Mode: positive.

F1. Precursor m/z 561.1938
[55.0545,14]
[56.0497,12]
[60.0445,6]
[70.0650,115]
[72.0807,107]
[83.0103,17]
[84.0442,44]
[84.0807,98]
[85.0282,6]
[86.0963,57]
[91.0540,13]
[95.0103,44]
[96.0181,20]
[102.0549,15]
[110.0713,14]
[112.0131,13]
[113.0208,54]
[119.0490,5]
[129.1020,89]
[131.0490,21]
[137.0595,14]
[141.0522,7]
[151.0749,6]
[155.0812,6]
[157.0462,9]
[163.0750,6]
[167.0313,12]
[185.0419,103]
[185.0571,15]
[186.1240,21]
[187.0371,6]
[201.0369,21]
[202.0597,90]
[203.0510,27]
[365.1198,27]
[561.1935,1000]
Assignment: Small ions: 129.1020 C6H13N2O+, 86.0963 C5H12N+, 84.0807 C5H10N+, 72.0807 C4H10N+, 70.0650 C4H8N+. CE 27.5.

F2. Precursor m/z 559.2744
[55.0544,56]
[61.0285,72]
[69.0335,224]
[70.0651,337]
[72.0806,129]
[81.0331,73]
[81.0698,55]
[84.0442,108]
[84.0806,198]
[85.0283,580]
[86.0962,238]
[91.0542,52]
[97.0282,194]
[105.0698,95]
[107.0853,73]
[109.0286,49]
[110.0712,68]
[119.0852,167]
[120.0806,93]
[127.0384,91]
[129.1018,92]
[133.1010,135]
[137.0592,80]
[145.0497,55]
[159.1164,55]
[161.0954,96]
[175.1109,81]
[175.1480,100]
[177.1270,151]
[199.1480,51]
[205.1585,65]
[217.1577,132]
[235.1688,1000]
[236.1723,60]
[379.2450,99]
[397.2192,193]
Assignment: Mass differences fit C12H20O10 to 235.1688. Small ions: 86.0962 C5H12N+, 85.0283 C4H5O2+, 84.0806 C5H10N+, 70.0651 C4H8N+, 69.0335 C4H5O+. CE 27.5.

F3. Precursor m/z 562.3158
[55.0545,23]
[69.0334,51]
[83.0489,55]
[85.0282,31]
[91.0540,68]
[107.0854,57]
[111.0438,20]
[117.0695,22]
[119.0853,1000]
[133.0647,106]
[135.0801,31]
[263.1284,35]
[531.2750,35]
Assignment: Formula candidates: C34H44NO6+ 0.79. If C34H44NO6+: fragments: 133.0647 C9H9O+, 119.0853 C9H11+, 107.0854 C8H11+, 91.0540 C7H7+. CE 27.5.

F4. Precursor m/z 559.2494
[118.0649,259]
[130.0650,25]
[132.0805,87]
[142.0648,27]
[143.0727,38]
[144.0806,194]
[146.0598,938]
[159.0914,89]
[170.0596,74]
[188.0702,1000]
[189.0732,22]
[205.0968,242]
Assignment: Small ions: 159.0914 C10H11N2+, 144.0806 C10H10N+, 132.0805 C9H10N+, 118.0649 C8H8N+. Formula candidates: C25H39N2O12+ 0.67. CE 27.5.

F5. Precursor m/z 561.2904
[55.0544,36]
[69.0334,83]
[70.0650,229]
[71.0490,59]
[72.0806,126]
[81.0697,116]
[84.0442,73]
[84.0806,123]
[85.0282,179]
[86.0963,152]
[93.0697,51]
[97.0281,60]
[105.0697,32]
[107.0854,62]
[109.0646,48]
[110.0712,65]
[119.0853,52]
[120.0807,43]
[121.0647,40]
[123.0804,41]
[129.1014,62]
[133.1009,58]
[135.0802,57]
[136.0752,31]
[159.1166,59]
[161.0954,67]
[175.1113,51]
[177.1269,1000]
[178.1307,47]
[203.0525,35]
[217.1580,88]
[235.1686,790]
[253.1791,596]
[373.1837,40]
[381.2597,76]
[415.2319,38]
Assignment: Small ions: 86.0963 C5H12N+, 85.0282 C4H5O2+, 84.0806 C5H10N+, 72.0806 C4H10N+, 70.0650 C4H8N+. CE 27.5.

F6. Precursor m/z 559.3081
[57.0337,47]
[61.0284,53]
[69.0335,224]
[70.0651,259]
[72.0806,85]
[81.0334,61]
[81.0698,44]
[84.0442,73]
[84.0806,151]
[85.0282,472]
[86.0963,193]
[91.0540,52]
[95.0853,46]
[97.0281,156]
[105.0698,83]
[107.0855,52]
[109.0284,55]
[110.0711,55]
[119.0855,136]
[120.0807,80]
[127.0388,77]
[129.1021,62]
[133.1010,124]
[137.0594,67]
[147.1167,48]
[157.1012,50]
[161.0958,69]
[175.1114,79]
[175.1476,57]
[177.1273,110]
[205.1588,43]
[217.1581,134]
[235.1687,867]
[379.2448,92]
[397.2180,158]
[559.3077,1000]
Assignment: Mass differences fit C6H12O6 to 379.2448. Small ions: 97.0281 C5H5O2+, 86.0963 C5H12N+, 85.0282 C4H5O2+, 70.0651 C4H8N+, 69.0335 C4H5O+. Formula candidates: C24H43N6O9+ 0.50. CE 27.5.

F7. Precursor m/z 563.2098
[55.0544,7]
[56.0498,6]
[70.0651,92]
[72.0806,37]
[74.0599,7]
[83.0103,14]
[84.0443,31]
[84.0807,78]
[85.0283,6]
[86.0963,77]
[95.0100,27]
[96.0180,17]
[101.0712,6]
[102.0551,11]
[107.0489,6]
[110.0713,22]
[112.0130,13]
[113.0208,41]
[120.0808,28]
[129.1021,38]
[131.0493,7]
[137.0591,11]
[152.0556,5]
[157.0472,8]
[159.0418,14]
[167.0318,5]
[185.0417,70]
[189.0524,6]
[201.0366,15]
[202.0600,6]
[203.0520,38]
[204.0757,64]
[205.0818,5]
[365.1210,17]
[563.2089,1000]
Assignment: Small ions: 129.1021 C6H13N2O+, 86.0963 C5H12N+, 84.0807 C5H10N+, 72.0806 C4H10N+, 70.0651 C4H8N+. CE 27.5.

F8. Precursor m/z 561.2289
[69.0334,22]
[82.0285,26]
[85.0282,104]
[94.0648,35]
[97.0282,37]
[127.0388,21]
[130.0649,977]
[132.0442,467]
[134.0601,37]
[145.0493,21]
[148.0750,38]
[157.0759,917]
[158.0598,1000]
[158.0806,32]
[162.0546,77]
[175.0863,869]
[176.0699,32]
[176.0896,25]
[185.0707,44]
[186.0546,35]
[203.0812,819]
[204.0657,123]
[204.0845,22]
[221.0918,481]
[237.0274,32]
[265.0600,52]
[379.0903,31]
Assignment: Small ions: 157.0759 C10H9N2+, 130.0649 C9H8N+, 85.0282 C4H5O2+. Formula candidates: C24H37N2O13+ 0.62. CE 27.5.

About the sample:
Source given for the study: Manihot esculenta
Acquired on: Q Exactive
Title: Reference metabolome of Manihot esculenta, several tissues, redundant spectra removed
